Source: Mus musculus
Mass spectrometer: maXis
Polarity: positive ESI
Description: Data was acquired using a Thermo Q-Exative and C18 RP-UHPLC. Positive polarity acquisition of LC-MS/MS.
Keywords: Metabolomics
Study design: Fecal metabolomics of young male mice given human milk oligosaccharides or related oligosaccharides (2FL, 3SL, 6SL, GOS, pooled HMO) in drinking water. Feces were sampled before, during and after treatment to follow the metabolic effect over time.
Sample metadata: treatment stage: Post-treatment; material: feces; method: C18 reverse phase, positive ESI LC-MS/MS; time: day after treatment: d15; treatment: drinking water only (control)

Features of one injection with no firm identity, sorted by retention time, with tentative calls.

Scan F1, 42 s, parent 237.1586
107.049:999[C7H7O+] 108.051:185 121.063:163 220.134:152[C13H18NO2+] 120.079:108 234.952:89 149.059:74[C9H9O2+] 82.067:69 148.078:68 144.052:66 130.062:65 103.054:63[C8H7+] 91.054:62[C7H7+] 84.048:61 162.056:59 155.078:57 150.063:56 112.045:53 150.096:51 98.065:51 113.039:51[C9H5+] 81.037:50 129.071:48[C10H9+] 77.039:48[C6H5+] 84.077:48 151.062:48 215.031:47 114.094:47 82.055:46 173.059:46 237.160:45[C13H21N2O2+ (precursor)] 95.024:44[C4H3N2O+] 166.998:44 179.088:43 134.957:42 127.049:41
-> Tentative composition C13H21N2O2+.

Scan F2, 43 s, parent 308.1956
137.107:999[C8H13N2+] 264.206:830[C15H26N3O+] 308.195:676[C16H26N3O3+ (precursor)] 221.164:460[C13H21N2O+] 266.187:189[C14H24N3O2+] 220.179:163[C13H22N3+] 205.171:153[C13H21N2+] 222.195:130[C13H24N3+] 152.074:125 267.186:123 138.110:121 165.053:117 84.083:115 262.192:114[C15H24N3O+] 83.061:109[C4H7N2+] 102.055:108[C4H8NO2+] 164.130:108 120.080:89[C8H10N+] 246.197:88[C15H24N3+] 156.076:79[C6H10N3O2+] 203.153:79[C13H19N2+] 128.102:79 137.030:72 265.207:69 168.038:66 146.060:64[C9H8NO+] 222.169:61 116.074:61 203.994:61 130.064:59[C9H8N+] 123.045:58[C7H7O2+] 127.041:56 267.113:56 93.046:55 169.077:55 101.016:55
-> Ion C16H26N3O3+, likely [M+H]+ of C16H25N3O3; structure open. A better scan would help confirm this.

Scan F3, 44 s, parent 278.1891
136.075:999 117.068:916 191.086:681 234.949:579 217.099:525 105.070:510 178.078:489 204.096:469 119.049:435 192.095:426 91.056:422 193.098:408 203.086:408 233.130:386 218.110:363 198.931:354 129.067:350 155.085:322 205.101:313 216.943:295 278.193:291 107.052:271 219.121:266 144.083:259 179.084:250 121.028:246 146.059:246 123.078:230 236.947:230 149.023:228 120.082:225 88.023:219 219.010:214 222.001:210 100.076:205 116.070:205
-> Ion formula C20H24N+; adduct and structure open. A better scan would help confirm this. Some main peaks are unassigned, so the spectrum may be mixed.

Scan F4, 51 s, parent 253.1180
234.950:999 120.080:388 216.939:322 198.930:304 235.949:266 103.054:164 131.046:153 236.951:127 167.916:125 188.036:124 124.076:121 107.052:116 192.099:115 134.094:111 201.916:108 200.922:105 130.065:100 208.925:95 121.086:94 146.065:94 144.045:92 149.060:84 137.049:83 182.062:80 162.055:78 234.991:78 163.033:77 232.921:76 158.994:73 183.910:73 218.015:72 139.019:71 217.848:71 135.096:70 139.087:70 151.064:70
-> Tentative composition C12H17N2O4+. A better scan would help confirm this. Some main peaks are unassigned, so the spectrum may be mixed.

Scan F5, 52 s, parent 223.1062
120.080:999[C8H10N+] 174.985:200 103.052:163 93.071:150[C7H9+] 121.086:144 161.110:119 134.060:101[C8H8NO+] 207.113:91 148.943:88 170.959:85 120.950:83 184.968:81 105.076:79 56.007:77 95.030:75 79.054:74[C6H7+] 137.055:73 141.042:73 195.015:73 188.972:68 95.090:67 136.929:63 160.036:63 184.044:62 192.028:62 127.085:61 140.050:61[C10H6N+] 146.070:61 133.072:59 166.088:59 167.076:59 107.053:58 173.014:58 91.050:57[C2H7N2O2+] 130.062:57 140.946:57
-> Tentative composition C11H15N2O3+. Likely class: Carboxylic acids and derivatives.

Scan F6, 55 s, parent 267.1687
137.060:999[C8H9O2+] 250.142:222[C14H20NO3+] 120.081:219[C8H10N+] 138.060:172 107.050:92[C7H7O+] 199.104:89 122.038:85 204.062:84 188.071:82 180.075:79 122.103:74 94.045:73 251.149:73 93.044:70[C5H5N2+] 178.048:66 204.953:64 88.954:62 137.006:62 133.022:61 233.109:61 170.956:60 149.062:59 171.975:59 180.053:59 162.047:58 204.103:58[C12H14NO2+] 229.084:58 230.926:58 142.069:57 194.902:57 118.065:56[C8H8N+] 180.927:56 190.135:56 220.934:56 121.094:55 219.050:55
-> [M+H]+ of C14H22N2O3; best candidate, uncertain: COc1cc(CCC(=O)NCCCCN)ccc1O. Likely class: Phenols. A better scan would help confirm this.
Chance of each structure for C14H22N2O3 [M+H]+: COc1cc(CCC(=O)NCCCCN)ccc1O: 0.57 | 6-amino-N-[2-(3,4-dihydroxyphenyl)ethyl]hexanamide, NCCCCCC(=O)NCCc1ccc(O)c(O)c1: 0.04 | COc1ccc(CCC(=O)NCCCCN)cc1O (in silico): 0.03 | not listed: 0.36

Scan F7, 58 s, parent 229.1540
116.070:999[C5H10NO2+] 86.097:298[C5H12N+] 194.155:194 141.023:123 130.064:116[C9H8N+] 152.964:106 159.042:95 109.067:89 116.013:88 120.086:88 146.951:88 198.047:88 113.043:86 115.052:86 153.970:86 111.061:82 103.058:81 145.080:79 144.050:78 94.061:77 116.951:77 128.043:77 186.056:77 129.073:75 170.957:75 145.061:74[C5H9N2O3+] 158.086:74 205.938:74 212.162:72 112.993:72 139.092:70 87.100:68 177.041:68 125.040:67 174.980:67 126.094:65
-> Ion C11H21N2O3+, likely [M+H]+ of C11H20N2O3; structure open. Likely class: Carboxylic acids and derivatives. A better scan would help confirm this.

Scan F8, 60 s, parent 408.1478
179.032:999 151.039:559[C8H7O3+] 150.053:405 196.060:385[C9H10NO4+] 182.043:220[C8H8NO4+] 223.058:199[C11H11O5+] 178.052:191 238.069:184 240.064:181 152.037:179 172.061:166[C7H10NO4+] 122.060:163[C7H8NO+] 152.068:162 138.054:155[C7H8NO2+] 220.058:146 316.106:139 141.139:138 95.047:135 146.059:135[C9H8NO+] 212.098:135 164.076:133 168.068:128 246.004:128 298.098:126 358.116:125 102.057:124 188.082:118 288.048:117 197.042:109 196.108:108 112.041:106 135.038:106 126.054:104[C6H8NO2+] 134.036:104 170.082:104[C8H12NO3+] 189.097:103
-> Ion C16H26NO11+, likely [M+H]+ of C16H25NO11; structure open. A better scan would help confirm this.

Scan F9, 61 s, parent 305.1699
100.075:999[C5H10NO+] 146.081:325[C6H12NO3+] 137.107:311[C8H13N2+] 112.075:155[C6H10NO+] 113.069:154 82.065:150[C5H8N+] 190.050:147 128.073:138 263.906:137 130.084:135 191.050:135 222.126:132 120.078:119 136.076:118[C8H10NO+] 101.075:115 110.977:107 259.179:102 262.191:97 151.083:96 220.181:95 162.100:93 93.072:91 83.070:90 170.900:90 103.053:88[C8H7+] 167.043:85 110.060:84[C6H8NO+] 84.083:83 245.898:83 167.096:80 224.935:80 137.946:79 246.165:79 123.116:78[C9H15+] 122.057:76 134.942:76
-> Ion C13H25N2O6+, likely [M+H]+ of C13H24N2O6; structure open. A better scan would help confirm this.

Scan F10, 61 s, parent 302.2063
100.075:999[C5H10NO+] 146.081:343[C6H12NO3+] 114.092:248[C6H12NO+] 129.103:220[C6H13N2O+] 222.094:208 127.087:193[C6H11N2O+] 200.129:180[C10H18NO3+] 199.087:161 199.056:156 257.069:151 190.046:147 82.065:146[C5H8N+] 106.994:144 259.169:144 207.112:142[C11H15N2O2+] 164.975:134 239.933:134 98.097:132[C6H12N+] 107.050:132[C7H7O+] 196.108:132 141.028:127 187.989:127 275.162:127 88.950:125 299.898:125 108.064:121[C3H10NO3+] 162.110:121 212.924:121 242.057:121 86.096:120[C5H12N+] 237.129:120 120.077:118[C3H10N3O2+] 205.123:118[C13H17O2+] 149.996:116 182.997:116 205.052:116
-> Tentative composition C14H28N3O4+. The call may need more than this one scan.

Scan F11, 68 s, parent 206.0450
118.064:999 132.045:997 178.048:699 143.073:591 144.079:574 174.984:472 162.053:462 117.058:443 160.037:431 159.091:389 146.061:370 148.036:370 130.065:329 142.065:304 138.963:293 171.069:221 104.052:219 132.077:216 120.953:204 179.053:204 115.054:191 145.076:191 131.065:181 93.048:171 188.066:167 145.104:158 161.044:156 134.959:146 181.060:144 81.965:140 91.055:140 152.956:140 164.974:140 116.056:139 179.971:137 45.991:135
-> Ion formula C10H8NO4+; adduct and structure open. A better scan would help confirm this. Some main peaks are unassigned, so the spectrum may be mixed.

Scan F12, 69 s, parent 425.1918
389.169:999[C20H25N2O6+] 214.108:408[C10H16NO4+] 292.117:371[C15H18NO5+] 196.095:315[C10H14NO3+] 390.173:224 136.076:200[C8H10NO+] 313.209:174 259.110:164 215.110:158 232.119:152[C10H18NO5+] 341.159:147[C17H25O7+] 178.086:141[C10H12NO2+] 261.122:141[C14H17N2O3+] 259.073:137 353.156:131 152.067:126 407.180:126[C20H27N2O7+] 180.085:124[C6H14NO5+] 205.063:124[C15H9O+] 239.132:124 263.137:121 142.085:119 345.144:115[C18H21N2O5+] 238.030:114 264.140:110[C18H18NO+] 213.120:108 253.087:108 326.329:106 166.089:105 208.069:104 140.993:101[C4HN2O4+] 110.063:99 87.048:98 98.979:96 341.127:96 86.098:95
-> Ion C20H29N2O8+, likely [M+H]+ of C20H28N2O8; structure open. Likely class: Carboxylic acids and derivatives. A better scan would help confirm this.
Chance of each structure for C20H28N2O8 [M+H]+: O=C(O)C(Cc1ccccc1)NC(=O)C1CCCN1CC(=O)C(O)C(O)C(O)CO (in silico): 0.16 | O=C(O)C(Cc1ccccc1)NC(=O)C1CCCN1CC1(O)OC(CO)C(O)C1O (in silico): 0.06 | not listed: 0.78

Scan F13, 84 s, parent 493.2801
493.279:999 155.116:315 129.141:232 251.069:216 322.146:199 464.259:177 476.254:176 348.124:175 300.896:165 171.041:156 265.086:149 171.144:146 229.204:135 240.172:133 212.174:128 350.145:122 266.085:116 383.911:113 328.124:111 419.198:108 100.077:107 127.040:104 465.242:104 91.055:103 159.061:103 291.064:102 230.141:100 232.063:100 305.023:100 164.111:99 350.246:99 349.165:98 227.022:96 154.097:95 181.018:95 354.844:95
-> Tentative composition C28H37N4O4+. The call may need more than this one scan.

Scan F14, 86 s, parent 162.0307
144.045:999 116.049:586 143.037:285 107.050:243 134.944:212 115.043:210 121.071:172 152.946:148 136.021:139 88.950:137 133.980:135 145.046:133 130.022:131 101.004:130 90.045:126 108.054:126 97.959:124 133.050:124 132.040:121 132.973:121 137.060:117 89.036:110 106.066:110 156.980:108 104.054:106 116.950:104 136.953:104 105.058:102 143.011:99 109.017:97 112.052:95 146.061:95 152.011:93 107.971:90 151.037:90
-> By mass alone: 107.050 C7H7O+. No confident formula. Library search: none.

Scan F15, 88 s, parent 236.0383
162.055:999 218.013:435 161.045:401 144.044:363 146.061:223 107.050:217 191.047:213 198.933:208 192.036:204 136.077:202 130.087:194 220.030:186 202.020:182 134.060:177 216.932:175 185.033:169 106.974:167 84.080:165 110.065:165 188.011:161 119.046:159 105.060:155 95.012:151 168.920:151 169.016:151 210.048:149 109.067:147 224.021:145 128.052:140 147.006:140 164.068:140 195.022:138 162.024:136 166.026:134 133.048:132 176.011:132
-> No confident formula. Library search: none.
